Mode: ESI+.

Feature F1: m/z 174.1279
strong (>30%): 174.128 [C12H16N+ (precursor)]
medium (5-30%): 57.071 [C4H9+ loss of C8H7N] 89.964 117.959 118.065 [C8H8N+ loss of C4H8] 132.081 [C9H10N+ loss of C3H6] 135.969 145.088 [C10H11N+•] 159.105 [C11H13N+•]
weak (<5%): 55.935 56.943 72.938 73.969 89.940 90.948 105.959 107.975 136.953 144.081 [C10H10N+ loss of C2H6] 146.097 [C10H12N+ loss of C2H4] 158.097 [C11H12N+ loss of CH4] 164.037
Assignment: [M+H]+ of C12H15N; best candidate, uncertain: 2,2,4-Trimethyl-1,2-dihydroquinoline, CC1=CC(C)(C)Nc2ccccc21. Retention time: 0.4 min.
Ranked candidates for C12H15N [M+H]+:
  2,2,4-Trimethyl-1,2-dihydroquinoline, CC1=CC(C)(C)Nc2ccccc21, p=66%
  3-tert-butyl-1H-indole, CC(C)(C)c1c[nH]c2ccccc12, p=6%
  2-tert-butyl-3H-indole, CC(C)(C)C1=Nc2ccccc2C1, p=4%
  other, p=24%

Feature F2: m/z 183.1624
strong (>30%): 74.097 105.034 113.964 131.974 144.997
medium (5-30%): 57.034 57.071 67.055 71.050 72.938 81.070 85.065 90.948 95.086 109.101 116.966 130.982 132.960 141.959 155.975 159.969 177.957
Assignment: Fragments with one fitting formula: 109.101 C8H13+, 74.097 C4H12N+. Retention time: 0.4 min.

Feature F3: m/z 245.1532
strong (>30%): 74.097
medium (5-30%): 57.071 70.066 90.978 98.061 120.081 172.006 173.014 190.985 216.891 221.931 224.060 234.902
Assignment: Fragments with one fitting formula: 74.097 C4H12N+, 70.066 C4H8N+. Retention time: 0.4 min.

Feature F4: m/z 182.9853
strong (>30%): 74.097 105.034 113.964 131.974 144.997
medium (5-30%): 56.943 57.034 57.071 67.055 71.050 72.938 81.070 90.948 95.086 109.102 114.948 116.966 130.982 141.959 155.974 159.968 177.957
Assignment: Reads as inorganic or metal-containing ion. This scan alone may not settle the call. Retention time: 0.4 min.

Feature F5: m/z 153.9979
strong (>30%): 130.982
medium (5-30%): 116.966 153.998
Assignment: Reads as inorganic or metal-containing ion. Retention time: 0.4 min.

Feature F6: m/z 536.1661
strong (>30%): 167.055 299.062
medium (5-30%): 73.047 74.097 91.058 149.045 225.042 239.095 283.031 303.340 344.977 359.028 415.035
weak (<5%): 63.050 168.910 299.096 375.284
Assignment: Reads as siloxane background ion. Retention time: 0.4 min.

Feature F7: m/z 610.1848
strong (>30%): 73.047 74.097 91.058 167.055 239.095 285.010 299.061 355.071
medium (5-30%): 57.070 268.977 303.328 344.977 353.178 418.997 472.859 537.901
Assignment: Reads as siloxane background ion. Retention time: 0.5 min.

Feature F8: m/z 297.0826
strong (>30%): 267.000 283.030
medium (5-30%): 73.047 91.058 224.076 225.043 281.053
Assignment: Likely iron adduct ion: FeC10H25O4S+. Retention time: 0.5 min.

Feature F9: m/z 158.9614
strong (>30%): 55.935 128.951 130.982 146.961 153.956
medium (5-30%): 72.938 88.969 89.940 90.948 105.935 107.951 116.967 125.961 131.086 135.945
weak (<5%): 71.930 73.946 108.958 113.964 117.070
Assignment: Reads as inorganic or metal-containing ion. Retention time: 0.5 min.

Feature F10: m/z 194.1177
strong (>30%): 135.044 [C8H7O2+ loss of C3H9N] 194.117 [C11H16NO2+ (precursor)]
medium (5-30%): 58.066 [C3H8N+ loss of C8H8O2] 107.050 [C7H7O+ loss of C4H9NO]
weak (<5%): 161.795
Assignment: [M]+ of C11H16NO2; best candidate, uncertain: (4-carboxyphenyl)methyl-trimethylazanium, C[N+](C)(C)Cc1ccc(C(=O)O)cc1. Retention time: 0.5 min.
Ranked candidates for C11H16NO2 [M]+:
  (4-carboxyphenyl)methyl-trimethylazanium, C[N+](C)(C)Cc1ccc(C(=O)O)cc1, p=58%
  (3-carboxyphenyl)methyl-trimethylazanium, C[N+](C)(C)Cc1cccc(C(=O)O)c1, p=6%
  other, p=36%

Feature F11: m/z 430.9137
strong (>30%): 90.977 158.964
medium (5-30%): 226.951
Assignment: Likely salt cluster ion: C6H6O12Na7+. Retention time: 0.6 min.

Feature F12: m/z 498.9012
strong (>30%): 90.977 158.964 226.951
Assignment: Likely salt cluster ion: C7H3O10F6Na6+. Retention time: 0.6 min.

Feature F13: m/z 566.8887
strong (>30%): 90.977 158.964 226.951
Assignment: Reads as inorganic or metal-containing ion. Retention time: 0.6 min.

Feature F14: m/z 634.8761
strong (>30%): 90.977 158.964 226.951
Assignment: Reads as inorganic or metal-containing ion. Retention time: 0.6 min.

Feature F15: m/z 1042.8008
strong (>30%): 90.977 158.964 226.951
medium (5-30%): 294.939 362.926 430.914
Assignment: Likely salt cluster ion: C15H11O26F6Na14+. Retention time: 0.6 min.

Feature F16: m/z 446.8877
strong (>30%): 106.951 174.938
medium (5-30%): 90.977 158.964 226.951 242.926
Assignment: Reads as inorganic or metal-containing ion. Retention time: 0.6 min.

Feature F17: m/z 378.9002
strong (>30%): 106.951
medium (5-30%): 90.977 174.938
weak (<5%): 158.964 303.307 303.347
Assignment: Reads as inorganic or metal-containing ion. Retention time: 0.6 min.

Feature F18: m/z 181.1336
strong (>30%): 122.071 124.076 [C7H10NO+ loss of C3H7N] 181.134 [C10H17N2O+ (precursor)]
medium (5-30%): 58.066 [C3H8N+ loss of C7H9NO] 81.045 [C4H5N2+ loss of C6H12O] 96.081 [C6H10N+ loss of C4H7NO] 122.097 [C8H12N+ loss of C2H5NO] 139.098 152.071 153.139 [C9H17N2+ loss of CO]
weak (<5%): 69.071 98.097 107.086
Assignment: Likely formula C10H16N2O ([M+H]+, ion C10H17N2O+). Retention time: 0.6 min.

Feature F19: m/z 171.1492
strong (>30%): 98.097 [C6H12N+ loss of C3H7NO] 135.064 153.074 171.149 [C9H19N2O+ (precursor)]
medium (5-30%): 58.066 [C3H8N+ loss of C6H11NO] 72.045 [C3H6NO+ loss of C6H13N] 83.086 [C6H11+ loss of C3H8N2O] 89.071 [C3H9N2O+ loss of C6H10] 126.091 [C7H12NO+ loss of C2H7N]
weak (<5%): 109.077 [C6H9N2+ loss of C3H10O]
Assignment: The ion is C9H19N2O+. Retention time: 0.6 min.
Ranked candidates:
  CC1(C)CC(=NO)CC(C)(C)N1 as [M+H]+, p=8%
  6-amino-N-(3-hydroxypropyl)hexanamide, NCCCCCC(=O)NCCCO as [M+H-H2O]+, p=7%
  6-amino-N-cyclopropylhexanamide, NCCCCCC(=O)NC1CC1 as [M+H]+, p=5%
  other, p=80%

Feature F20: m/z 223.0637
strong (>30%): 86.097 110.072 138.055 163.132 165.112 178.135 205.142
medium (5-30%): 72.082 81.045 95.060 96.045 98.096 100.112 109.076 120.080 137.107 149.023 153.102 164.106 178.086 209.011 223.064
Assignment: Fragments with one fitting formula: 110.072 C5H8N3+, 109.076 C6H9N2+, 96.045 C5H6NO+, 95.060 C5H7N2+, 81.045 C4H5N2+. Commonly read as 110.072 (histidine immonium), though other structures fit. Retention time: 0.6 min.

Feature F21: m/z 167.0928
strong (>30%): 109.076 [C6H9N2+ loss of CH2N2O] 122.071 [C6H8N3+ loss of CH3NO] 139.098 [C6H11N4+ loss of CO] 167.094 [C7H11N4O+ (precursor)]
medium (5-30%): 58.066 [C3H8N+ loss of C4H3N3O] 81.045 [C4H5N2+ loss of C3H6N2O] 84.960 122.060 149.070 149.105
weak (<5%): 79.054 95.061 [C5H7N2+ loss of C2H4N2O] 107.060 107.085 110.096 121.076 122.096 123.099 129.985 139.122 144.001 149.116
Assignment: Likely formula C7H10N4O ([M+H]+, ion C7H11N4O+). Retention time: 0.6 min.
Ranked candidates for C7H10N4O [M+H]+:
  4-amino-5-formamidomethyl-2-methylpyrimidine, Cc1ncc(CNC=O)c(N)n1, p=15%
  other, p=85%

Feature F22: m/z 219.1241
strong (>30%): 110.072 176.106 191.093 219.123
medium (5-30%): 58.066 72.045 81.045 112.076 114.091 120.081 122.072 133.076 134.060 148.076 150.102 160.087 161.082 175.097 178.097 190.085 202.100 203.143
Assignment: Losses from the precursor: C2H4 to 191.093. Fragments with one fitting formula: 148.076 C9H10NO+, 133.076 C8H9N2+, 122.072 C6H8N3+, 120.081 C8H10N+, 114.091 C6H12NO+, 112.076 C6H10NO+, 110.072 C5H8N3+, 81.045 C4H5N2+, 72.045 C3H6NO+. Commonly read as 110.072 (histidine immonium), though other structures fit. Retention time: 0.6 min.

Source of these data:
Acquired on: Q Exactive HF
Study design: Exo-metabolomics of culture supernatant from iron oxidizing bacteria, compared with medium blanks. Supernatants were solid phase extracted and analysed by untargeted LC-MS/MS.
Preparation in this study: Culture supernatant extracted by solid phase extraction (PPL); untargeted LC-MS/MS on Q Exactive HF.
Material: culture supernatant
Extract: solid phase extraction (PPL)
Project: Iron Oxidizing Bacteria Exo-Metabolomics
